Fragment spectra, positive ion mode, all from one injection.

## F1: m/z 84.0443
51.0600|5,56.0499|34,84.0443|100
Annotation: Ion C4H6NO+, likely [M+H]+ of C4H5NO; structure open. A better scan would help confirm this. Confidence 0.85. tR 8.4 min.
Peak assignments: m/z 84.0443 precursor | m/z 56.0499 C3H6N+ (loss of CO)

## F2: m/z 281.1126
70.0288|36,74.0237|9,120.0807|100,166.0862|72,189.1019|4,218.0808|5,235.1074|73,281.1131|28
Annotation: Tentatively beta-aspartyl-phenylalanine, NC(CC(=O)NC(Cc1ccccc1)C(=O)O)C(=O)O (C13H16N2O5, [M+H]+). Confidence 0.62. tR 8.4 min.
Peak assignments: m/z 281.1131 precursor | m/z 235.1074 C12H15N2O3+ (loss of CH2O2) | m/z 218.0808 C12H12NO3+ (loss of CH5NO2) | m/z 189.1019 C11H13N2O+ (loss of C2H4O4) | m/z 166.0862 C9H12NO2+ | m/z 120.0807 C8H10N+ | m/z 74.0237 C2H4NO2+ | m/z 70.0288 C3H4NO+
Possible structures for C13H16N2O5 [M+H]+ (probability): beta-aspartyl-phenylalanine, NC(CC(=O)NC(Cc1ccccc1)C(=O)O)C(=O)O 0.62 | Asp-Phe, NC(CC(=O)O)C(=O)NC(Cc1ccccc1)C(=O)O 0.05 | not listed 0.33

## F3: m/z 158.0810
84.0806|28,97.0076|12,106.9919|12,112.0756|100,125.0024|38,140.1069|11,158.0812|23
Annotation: Composition C7H12NO3+; not identified further. A better scan would help confirm this. Confidence 0.98. tR 8.5 min.
Peak assignments: m/z 158.0812 precursor | m/z 112.0756 C6H10NO+ (loss of CH2O2) | m/z 84.0806 C5H10N+ (loss of C2H2O3)
Possible structures (probability): 2-aminoheptanedioic acid, NC(CCCCC(=O)O)C(=O)O as [M+H-H2O]+ 0.17 | 5-methyl-6-oxopiperidine-2-carboxylic acid, CC1CCC(C(=O)O)NC1=O as [M+H]+ 0.04 | not listed 0.79

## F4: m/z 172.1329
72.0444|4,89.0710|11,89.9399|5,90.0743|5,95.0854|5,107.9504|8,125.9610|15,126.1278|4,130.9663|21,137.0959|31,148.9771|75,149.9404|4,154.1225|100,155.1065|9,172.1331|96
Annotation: Likely gabapentin, NCC1(CC(=O)O)CCCCC1 (C9H17NO2, [M+H]+). Class: Carboxylic acids and derivatives. Confidence 0.77. tR 8.5 min.
Peak assignments: m/z 172.1331 precursor | m/z 155.1065 C9H15O2+ (loss of NH3) | m/z 154.1225 C9H16NO+ (loss of H2O) | m/z 137.0959 C9H13O+ (loss of H2O + NH3) | m/z 126.1278 C8H16N+ (loss of CH2O2) | m/z 95.0854 C7H11+ (loss of C2H7NO2) | m/z 72.0444 C3H6NO+
Possible structures for C9H17NO2 [M+H]+ (probability): gabapentin, NCC1(CC(=O)O)CCCCC1 0.77 | not listed 0.23

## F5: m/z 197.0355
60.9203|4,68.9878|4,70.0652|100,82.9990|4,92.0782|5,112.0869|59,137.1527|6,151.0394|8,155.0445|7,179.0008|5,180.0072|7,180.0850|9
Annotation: No confident formula. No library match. tR 8.5 min.

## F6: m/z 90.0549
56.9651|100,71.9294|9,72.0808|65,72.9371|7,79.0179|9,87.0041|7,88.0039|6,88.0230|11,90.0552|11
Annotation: Composition C3H8NO2+; not identified further. Some main peaks are unassigned, so the spectrum may be mixed. tR 8.5 min.

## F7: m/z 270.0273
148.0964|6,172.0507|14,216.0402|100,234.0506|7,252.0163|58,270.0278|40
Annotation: Precursor loses H2O to 252.0163. Tentative formulas, best first: C10H9ClN3O4+ (77% of fragment height). The first would be C10H8ClN3O4 as [M+H]+. Assuming C10H9ClN3O4+: main product ions: 252.0163 C10H7ClN3O3+, 234.0506 C10H8N3O4+, 216.0402 C10H6N3O3+, 172.0507 C9H6N3O+. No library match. tR 8.6 min.

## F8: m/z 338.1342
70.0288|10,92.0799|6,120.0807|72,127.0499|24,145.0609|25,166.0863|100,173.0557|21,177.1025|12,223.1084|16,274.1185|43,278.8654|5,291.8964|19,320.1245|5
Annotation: [M+H]+ of C15H19N3O6; a weak lead is Asp-Gly-Phe, NC(CC(=O)O)C(=O)NCC(=O)NC(Cc1ccccc1)C(=O)O or something close to it. Confidence 0.62. tR 8.6 min.
Peak assignments: m/z 320.1245 C15H18N3O5+ (loss of H2O) | m/z 274.1185 C14H16N3O3+ (loss of CH2O2 + H2O) | m/z 223.1084 C11H15N2O3+ | m/z 177.1025 C10H13N2O+ | m/z 173.0557 C6H9N2O4+ | m/z 166.0863 C9H12NO2+ | m/z 145.0609 C5H9N2O3+ | m/z 127.0499 C5H7N2O2+ | m/z 120.0807 C8H10N+ | m/z 70.0288 C3H4NO+
Possible structures for C15H19N3O6 [M+H]+ (probability): Asp-Gly-Phe, NC(CC(=O)O)C(=O)NCC(=O)NC(Cc1ccccc1)C(=O)O 0.62 | not listed 0.38

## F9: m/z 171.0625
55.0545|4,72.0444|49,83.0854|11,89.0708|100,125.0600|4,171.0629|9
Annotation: Tentative composition C6H12NaO4+. tR 8.6 min.

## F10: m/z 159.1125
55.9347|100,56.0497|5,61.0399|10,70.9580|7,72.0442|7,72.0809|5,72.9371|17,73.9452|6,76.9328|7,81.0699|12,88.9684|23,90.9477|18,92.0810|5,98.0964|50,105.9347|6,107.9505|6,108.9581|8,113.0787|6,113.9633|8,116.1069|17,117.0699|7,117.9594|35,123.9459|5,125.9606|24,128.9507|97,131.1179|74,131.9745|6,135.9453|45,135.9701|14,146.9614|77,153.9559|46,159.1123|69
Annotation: Composition C7H15N2O2+; not identified further. This ion alone may not settle the call. Some main peaks are unassigned, so the spectrum may be mixed. tR 8.6 min.

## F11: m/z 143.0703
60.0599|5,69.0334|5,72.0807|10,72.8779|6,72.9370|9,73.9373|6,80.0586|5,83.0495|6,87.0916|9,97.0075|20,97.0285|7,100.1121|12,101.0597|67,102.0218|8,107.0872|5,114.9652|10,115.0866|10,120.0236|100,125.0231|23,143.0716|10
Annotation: Composition C7H11O3+; not identified further. A better scan would help confirm this. tR 8.6 min.

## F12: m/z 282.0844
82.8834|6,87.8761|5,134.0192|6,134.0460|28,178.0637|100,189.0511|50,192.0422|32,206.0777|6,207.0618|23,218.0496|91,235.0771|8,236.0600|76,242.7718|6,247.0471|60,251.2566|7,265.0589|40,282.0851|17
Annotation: Precursor loses NH3 to 265.0589, H2O + NH3 to 247.0471. By mass alone: 134.0460 C5H4N5+. No confident formula. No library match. tR 8.6 min.

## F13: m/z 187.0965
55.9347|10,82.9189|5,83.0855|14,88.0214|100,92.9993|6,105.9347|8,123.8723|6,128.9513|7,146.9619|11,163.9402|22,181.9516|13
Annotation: Tentative composition C9H15O4+. This ion alone may not settle the call. Some main peaks are unassigned, so the spectrum may be mixed. tR 8.6 min.

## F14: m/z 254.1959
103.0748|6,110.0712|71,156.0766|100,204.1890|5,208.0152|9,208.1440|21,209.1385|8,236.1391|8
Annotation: By mass alone: 110.0712 C5H8N3+. Often a marker: 110.0712 (histidine immonium); isomers are possible. No confident formula. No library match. tR 8.7 min.

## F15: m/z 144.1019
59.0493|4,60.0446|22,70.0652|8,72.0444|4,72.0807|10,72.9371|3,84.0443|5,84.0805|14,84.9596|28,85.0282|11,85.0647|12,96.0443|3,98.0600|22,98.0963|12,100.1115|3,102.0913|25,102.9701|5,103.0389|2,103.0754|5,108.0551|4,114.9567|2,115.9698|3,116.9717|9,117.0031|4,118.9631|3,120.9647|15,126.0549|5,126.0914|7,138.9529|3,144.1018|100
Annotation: Composition C7H14NO2+; not identified further. Confidence 0.98. tR 8.7 min.
Peak assignments: m/z 144.1018 precursor | m/z 126.0914 C7H12NO+ (loss of H2O) | m/z 103.0754 C5H11O2+ (loss of C2H3N) | m/z 102.0913 C5H12NO+ (loss of C2H2O) | m/z 100.1115 C6H14N+ (loss of CO2) | m/z 98.0963 C6H12N+ (loss of CH2O2) | m/z 98.0600 C5H8NO+ (loss of C2H6O) | m/z 96.0443 C5H6NO+ (loss of C2H8O) | m/z 85.0647 C5H9O+ (loss of C2H5NO) | m/z 85.0282 C4H5O2+ (loss of C3H9N) | m/z 84.0805 C5H10N+ (loss of C2H4O2) | m/z 84.0443 C4H6NO+ (loss of C3H8O) | m/z 72.0807 C4H10N+ (loss of C3H4O2) | m/z 72.0444 C3H6NO+ (loss of C4H8O) | m/z 70.0652 C4H8N+ (loss of C3H6O2) | m/z 60.0446 C2H6NO+ (loss of C5H8O) | m/z 59.0493 C3H7O+ (loss of C4H7NO)

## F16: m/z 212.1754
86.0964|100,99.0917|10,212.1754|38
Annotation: Ion C11H22N3O+, likely [M+H]+ of C11H21N3O; structure open. Confidence 0.71. tR 8.7 min.
Peak assignments: m/z 212.1754 precursor | m/z 99.0917 C5H11N2+ | m/z 86.0964 C5H12N+
Possible structures for C11H21N3O [M+H]+ (probability): 4-piperidin-1-ylpiperidine-4-carboxamide, NC(=O)C1(N2CCCCC2)CCNCC1 0.12 | not listed 0.88

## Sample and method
Organism: Homo sapiens
Method: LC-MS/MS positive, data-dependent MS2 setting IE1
Material: serum (reference material SRM 909c)
Data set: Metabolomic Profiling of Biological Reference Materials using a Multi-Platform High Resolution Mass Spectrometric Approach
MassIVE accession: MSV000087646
